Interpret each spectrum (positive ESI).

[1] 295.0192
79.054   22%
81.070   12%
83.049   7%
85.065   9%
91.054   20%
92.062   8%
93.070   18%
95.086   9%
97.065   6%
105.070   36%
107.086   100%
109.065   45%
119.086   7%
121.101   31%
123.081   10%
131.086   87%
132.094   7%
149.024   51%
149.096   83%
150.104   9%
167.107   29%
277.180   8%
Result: Low-mass fragments fit 93.070 C7H9+, 91.054 C7H7+, 85.065 C5H9O+, 83.049 C5H7O+, 81.070 C6H9+, 79.054 C6H7+. Often a marker: 91.054 (benzyl or tropylium); isomers are possible. RT 9.3 min.

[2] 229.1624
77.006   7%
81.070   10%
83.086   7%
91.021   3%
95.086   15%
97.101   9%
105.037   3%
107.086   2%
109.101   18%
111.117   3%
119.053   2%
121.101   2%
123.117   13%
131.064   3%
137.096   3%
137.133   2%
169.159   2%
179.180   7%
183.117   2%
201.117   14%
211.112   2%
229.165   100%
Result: Low-mass fragments fit 169.159 C11H21O+, 137.133 C10H17+, 123.117 C9H15+, 111.117 C8H15+, 109.101 C8H13+, 97.101 C7H13+, 95.086 C7H11+, 83.086 C6H11+, 81.070 C6H9+. RT 9.4 min.

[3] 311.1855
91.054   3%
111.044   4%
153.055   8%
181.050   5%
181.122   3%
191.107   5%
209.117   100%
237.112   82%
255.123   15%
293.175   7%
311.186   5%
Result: C17H27O5+; most likely C17H26O5 as [M+H]+. No structure assigned. RT 9.4 min.
Peaks: 311.186 C17H27O5+ (precursor); 293.175 C17H25O4+ (H2O lost); 255.123 C13H19O5+ (C4H8 lost); 237.112 C13H17O4+ (C4H10O lost); 209.117 C12H17O3+ (C5H10O2 lost); 191.107 C12H15O2+ (C5H12O3 lost); 181.050 C9H9O4+ (C8H18O lost); 153.055 C8H9O3+ (C9H18O2 lost); 111.044 C6H7O2+

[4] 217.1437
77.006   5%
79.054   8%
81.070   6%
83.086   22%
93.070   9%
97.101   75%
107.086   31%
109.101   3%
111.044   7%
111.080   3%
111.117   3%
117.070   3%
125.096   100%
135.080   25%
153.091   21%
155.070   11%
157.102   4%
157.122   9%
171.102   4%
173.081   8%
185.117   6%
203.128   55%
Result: [M+H]+ of C11H20O4, probably Dimethyl azelate, COC(=O)CCCCCCCC(=O)OC. Likely class: Fatty Acyls. RT 9.4 min.
Peaks: 203.128 C10H19O4+ (CH2 lost); 185.117 C10H17O3+ (CH4O lost); 173.081 C8H13O4+ (C3H8 lost); 171.102 C9H15O3+ (C2H6O lost); 157.122 C9H17O2+ (*CCCCCCCC(=O)OC); 155.070 C8H11O3+ (C3H10O lost); 153.091 C9H13O2+ (C2H8O2 lost); 135.080 C9H11O+ (C2H10O3 lost); 125.096 C8H13O+ (C3H8O3 lost); 111.044 C6H7O2+ (C5H14O2 lost); 107.086 C8H11+ (C3H10O4 lost); 97.101 C7H13+ (C4H8O4 lost); 93.070 C7H9+ (C4H12O4 lost); 83.086 C6H11+ (C5H10O4 lost); 81.070 C6H9+ (C5H12O4 lost); 79.054 C6H7+ (C5H14O4 lost)
Possible structures for C11H20O4 [M+H]+ (probability): Dimethyl azelate, COC(=O)CCCCCCCC(=O)OC 71%; 10-Methoxy-10-oxodecanoic acid, COC(=O)CCCCCCCCC(=O)O 4%; not listed 25%

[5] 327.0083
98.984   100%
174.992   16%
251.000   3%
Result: Best ion formula, uncertain: C9H19Cl3O4P+. RT 9.4 min.
Possible structures for C9H18Cl3O4P [M+H]+ (probability): Tris(2-chloropropyl) phosphate, CC(Cl)COP(=O)(OCC(C)Cl)OCC(C)Cl 39%; Tris(1-chloro-2-propyl)phosphate, CC(CCl)OP(=O)(OC(C)CCl)OC(C)CCl 17%; bis(1-chloropropan-2-yl) 2-chloropropyl phosphate, CC(Cl)COP(=O)(OC(C)CCl)OC(C)CCl 6%; 1-chloropropan-2-yl bis(2-chloropropyl) phosphate, CC(Cl)COP(=O)(OCC(C)Cl)OC(C)CCl 4%; Tris(3-chloropropyl) phosphate, O=P(OCCCCl)(OCCCCl)OCCCCl 4%; not listed 30%

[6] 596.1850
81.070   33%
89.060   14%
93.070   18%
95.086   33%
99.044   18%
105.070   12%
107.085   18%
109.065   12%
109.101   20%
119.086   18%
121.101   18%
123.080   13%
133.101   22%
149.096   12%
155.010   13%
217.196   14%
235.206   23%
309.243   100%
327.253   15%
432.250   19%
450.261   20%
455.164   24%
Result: Low-mass fragments fit 149.096 C10H13O+, 133.101 C10H13+, 123.080 C8H11O+, 121.101 C9H13+, 119.086 C9H11+, 109.101 C8H13+, 109.065 C7H9O+, 107.085 C8H11+, 105.070 C8H9+, 99.044 C5H7O2+, 95.086 C7H11+, 93.070 C7H9+, 89.060 C4H9O2+, 81.070 C6H9+. RT 9.4 min.

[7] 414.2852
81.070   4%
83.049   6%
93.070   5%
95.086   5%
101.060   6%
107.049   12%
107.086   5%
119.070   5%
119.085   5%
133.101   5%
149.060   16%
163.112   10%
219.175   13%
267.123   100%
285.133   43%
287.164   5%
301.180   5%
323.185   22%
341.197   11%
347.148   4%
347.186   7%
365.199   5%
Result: Composition C22H40NO6+; not identified further. Much of the strong signal is not assigned to this ion. RT 9.5 min.

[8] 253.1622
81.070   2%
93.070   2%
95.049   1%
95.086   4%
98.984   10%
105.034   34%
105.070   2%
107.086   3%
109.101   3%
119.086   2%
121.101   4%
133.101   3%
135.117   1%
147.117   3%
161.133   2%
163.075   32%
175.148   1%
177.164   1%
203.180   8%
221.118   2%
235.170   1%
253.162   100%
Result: Low-mass fragments fit 161.133 C12H17+, 147.117 C11H15+, 133.101 C10H13+, 121.101 C9H13+, 119.086 C9H11+, 109.101 C8H13+, 107.086 C8H11+, 95.086 C7H11+, 93.070 C7H9+, 81.070 C6H9+. RT 9.5 min.

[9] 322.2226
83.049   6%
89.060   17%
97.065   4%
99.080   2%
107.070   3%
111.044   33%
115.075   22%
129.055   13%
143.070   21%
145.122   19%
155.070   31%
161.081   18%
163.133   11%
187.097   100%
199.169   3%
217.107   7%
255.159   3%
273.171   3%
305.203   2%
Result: Composition C15H32NO6+; not identified further. RT 9.5 min.
Peaks: 163.133 C8H19O3+ (C7H13NO3 lost); 161.081 C7H13O4+ (C8H19NO2 lost); 155.070 C8H11O3+ (C7H21NO3 lost); 145.122 C8H17O2+ (C7H15NO4 lost); 143.070 C7H11O3+ (C8H21NO3 lost); 129.055 C6H9O3+ (C9H23NO3 lost); 115.075 C6H11O2+; 111.044 C6H7O2+; 89.060 C4H9O2+; 83.049 C5H7O+

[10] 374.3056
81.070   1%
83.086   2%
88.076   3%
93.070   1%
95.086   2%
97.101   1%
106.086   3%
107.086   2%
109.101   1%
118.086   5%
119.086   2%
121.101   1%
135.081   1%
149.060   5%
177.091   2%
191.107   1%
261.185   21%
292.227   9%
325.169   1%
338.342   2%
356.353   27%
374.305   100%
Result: Composition C24H40NO2+; not identified further. This scan alone may not settle the call. RT 9.5 min.
Peaks: 374.305 C24H40NO2+ (precursor); 292.227 C18H30NO2+ (C6H10 lost); 261.185 C17H25O2+ (C7H15N lost); 191.107 C12H15O2+ (C12H25N lost); 177.091 C11H13O2+ (C13H27N lost); 149.060 C9H9O2+; 135.081 C9H11O+; 121.101 C9H13+; 119.086 C9H11+; 118.086 C5H12NO2+; 109.101 C8H13+; 107.086 C8H11+; 106.086 C4H12NO2+; 97.101 C7H13+; 95.086 C7H11+; 93.070 C7H9+; 88.076 C4H10NO+; 83.086 C6H11+; 81.070 C6H9+

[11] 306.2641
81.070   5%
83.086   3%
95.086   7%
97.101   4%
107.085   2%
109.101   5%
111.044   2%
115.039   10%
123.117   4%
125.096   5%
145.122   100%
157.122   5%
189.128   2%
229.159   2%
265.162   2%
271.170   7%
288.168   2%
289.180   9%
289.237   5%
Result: Best ion formula, uncertain: C16H36NO4+. RT 9.5 min.
Peaks: 289.237 C16H33O4+ (NH3 lost); 157.122 C9H17O2+ (C7H19NO2 lost); 145.122 C8H17O2+ (C8H19NO2 lost); 125.096 C8H13O+ (C8H23NO3 lost); 115.039 C5H7O3+ (C11H29NO lost); 109.101 C8H13+ (C8H23NO4 lost); 95.086 C7H11+; 81.070 C6H9+

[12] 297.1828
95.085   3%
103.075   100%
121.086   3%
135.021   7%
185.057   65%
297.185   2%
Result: Low-mass fragments fit 103.075 C5H11O2+. Ranked ion formulas (unconfirmed): C13H30O5P+ (94% of fragment height). RT 9.5 min.

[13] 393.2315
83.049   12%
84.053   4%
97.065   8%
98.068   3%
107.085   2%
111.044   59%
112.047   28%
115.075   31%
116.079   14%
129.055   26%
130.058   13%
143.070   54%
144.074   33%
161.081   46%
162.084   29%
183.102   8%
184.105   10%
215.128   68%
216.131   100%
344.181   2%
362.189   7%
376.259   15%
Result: Low-mass fragments fit 161.081 C7H13O4+, 143.070 C7H11O3+, 129.055 C6H9O3+, 115.075 C6H11O2+, 111.044 C6H7O2+, 97.065 C6H9O+, 83.049 C5H7O+. RT 9.5 min.

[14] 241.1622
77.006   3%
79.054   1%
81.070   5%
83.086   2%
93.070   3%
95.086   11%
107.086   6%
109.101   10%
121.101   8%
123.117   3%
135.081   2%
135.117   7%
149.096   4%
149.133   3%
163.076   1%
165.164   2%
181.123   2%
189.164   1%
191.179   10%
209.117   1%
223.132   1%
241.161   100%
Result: Ranked ion formulas (unconfirmed): C14H25OS+ (90% of fragment height). If C14H25OS+: peaks explained: 191.179 C14H23+, 189.164 C14H21+, 165.164 C12H21+, 149.133 C11H17+, 149.096 C10H13O+, 135.117 C10H15+, 135.081 C9H11O+, 123.117 C9H15+, 121.101 C9H13+, 109.101 C8H13+, 107.086 C8H11+, 95.086 C7H11+, 93.070 C7H9+, 83.086 C6H11+, 81.070 C6H9+, 79.054 C6H7+, 77.006 C2H5OS+. RT 9.5 min.

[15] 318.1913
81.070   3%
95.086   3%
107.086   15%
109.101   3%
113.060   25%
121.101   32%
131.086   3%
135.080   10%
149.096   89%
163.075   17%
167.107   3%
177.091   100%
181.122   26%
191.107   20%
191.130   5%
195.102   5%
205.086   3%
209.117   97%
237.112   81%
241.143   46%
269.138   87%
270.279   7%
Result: C15H28NO6+; most likely C15H24O6 as [M+NH4]+. No structure assigned. RT 9.6 min.
Peaks: 269.138 C14H21O5+ (CH7NO lost); 241.143 C13H21O4+ (C2H7NO2 lost); 237.112 C13H17O4+ (C2H11NO2 lost); 209.117 C12H17O3+ (C3H11NO3 lost); 191.107 C12H15O2+ (C3H13NO4 lost); 181.122 C11H17O2+ (C4H11NO4 lost); 163.075 C10H11O2+ (C5H17NO4 lost); 149.096 C10H13O+ (C5H15NO5 lost); 135.080 C9H11O+ (C6H17NO5 lost); 121.101 C9H13+ (C6H15NO6 lost); 113.060 C6H9O2+; 107.086 C8H11+

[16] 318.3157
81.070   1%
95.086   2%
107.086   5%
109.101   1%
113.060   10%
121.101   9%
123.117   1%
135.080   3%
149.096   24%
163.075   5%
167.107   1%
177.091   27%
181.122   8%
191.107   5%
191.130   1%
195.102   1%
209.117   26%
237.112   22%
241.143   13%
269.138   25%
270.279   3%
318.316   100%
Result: Low-mass fragments fit 121.101 C9H13+, 113.060 C6H9O2+, 109.101 C8H13+, 107.086 C8H11+, 95.086 C7H11+, 81.070 C6H9+. RT 9.6 min.

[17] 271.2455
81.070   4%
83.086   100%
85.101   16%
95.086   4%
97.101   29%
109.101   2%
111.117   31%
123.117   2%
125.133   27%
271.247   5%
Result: C17H35S+; most likely C17H34S as [M+H]+. No structure assigned. RT 9.6 min.
Peaks: 271.247 C17H35S+ (precursor); 125.133 C9H17+ (C8H18S lost); 111.117 C8H15+ (C9H20S lost); 97.101 C7H13+ (C10H22S lost); 95.086 C7H11+ (C10H24S lost); 85.101 C6H13+ (C11H22S lost); 83.086 C6H11+ (C11H24S lost); 81.070 C6H9+ (C11H26S lost)

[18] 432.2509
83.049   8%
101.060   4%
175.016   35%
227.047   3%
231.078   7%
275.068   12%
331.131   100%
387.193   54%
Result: Losses from the precursor: C2H7N to 387.193. Ranked ion formulas (unconfirmed): C21H39NO6P+ (100% of fragment height). Top candidate: [M+H]+ of C21H38NO6P. If C21H39NO6P+: assigned ions: 387.193 C19H32O6P+, 331.131 C15H24O6P+, 275.068 C11H16O6P+, 231.078 C10H16O4P+, 175.016 C6H8O4P+, 83.049 C5H7O+. RT 9.6 min.

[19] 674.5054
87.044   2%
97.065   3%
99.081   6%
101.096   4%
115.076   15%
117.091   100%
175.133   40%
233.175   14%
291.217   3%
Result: [M+NH4]+ of C33H68O12, probably PPG (11), CC(O)COC(C)COC(C)COC(C)COC(C)COC(C)COC(C)COC(C)COC(C)COC(C)COC(C)CO. Likely class: Organooxygen compounds. RT 9.7 min.
Peaks: 233.175 C12H25O4+; 175.133 C9H19O3+; 117.091 C6H13O2+; 115.076 C6H11O2+; 101.096 C6H13O+; 99.081 C6H11O+
Possible structures for C33H68O12 [M+NH4]+ (probability): PPG (11), CC(O)COC(C)COC(C)COC(C)COC(C)COC(C)COC(C)COC(C)COC(C)COC(C)COC(C)CO 71%; not listed 29%

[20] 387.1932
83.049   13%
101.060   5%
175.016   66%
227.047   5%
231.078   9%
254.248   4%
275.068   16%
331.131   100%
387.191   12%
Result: Best ion formula, uncertain: C21H27N2O5+. RT 9.7 min.

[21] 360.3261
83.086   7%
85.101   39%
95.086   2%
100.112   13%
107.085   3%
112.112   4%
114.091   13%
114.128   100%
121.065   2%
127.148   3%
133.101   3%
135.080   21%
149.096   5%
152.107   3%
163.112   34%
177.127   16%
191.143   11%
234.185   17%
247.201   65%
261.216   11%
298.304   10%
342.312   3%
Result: C24H42NO+; most likely C24H41NO as [M+H]+. No structure assigned. RT 9.7 min.
Peaks: 234.185 C15H24NO+ (C9H18 lost); 191.143 C13H19O+ (C11H23N lost); 177.127 C12H17O+ (C12H25N lost); 163.112 C11H15O+ (C13H27N lost); 149.096 C10H13O+; 135.080 C9H11O+; 114.128 C7H16N+; 114.091 C6H12NO+; 112.112 C7H14N+; 100.112 C6H14N+; 85.101 C6H13+; 83.086 C6H11+

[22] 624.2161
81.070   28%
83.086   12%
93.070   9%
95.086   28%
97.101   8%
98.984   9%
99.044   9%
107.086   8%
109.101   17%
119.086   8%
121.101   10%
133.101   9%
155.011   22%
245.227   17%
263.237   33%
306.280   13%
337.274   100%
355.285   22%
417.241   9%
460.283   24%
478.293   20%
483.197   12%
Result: Losses from the precursor: C2H8NO4P to 483.197. Low-mass fragments fit 133.101 C10H13+, 121.101 C9H13+, 119.086 C9H11+, 109.101 C8H13+, 107.086 C8H11+, 99.044 C5H7O2+, 97.101 C7H13+, 95.086 C7H11+, 93.070 C7H9+, 83.086 C6H11+, 81.070 C6H9+. RT 9.9 min.

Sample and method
Source given for the study: environmental samples
Acquired on: Q Exactive
Study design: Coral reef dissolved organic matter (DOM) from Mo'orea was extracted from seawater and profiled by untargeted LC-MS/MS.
Method: Q Exactive LC-MS/MS, PPL extract
Setting: coral reef, Mo'orea
Material: seawater DOM (PPL extract)
Title: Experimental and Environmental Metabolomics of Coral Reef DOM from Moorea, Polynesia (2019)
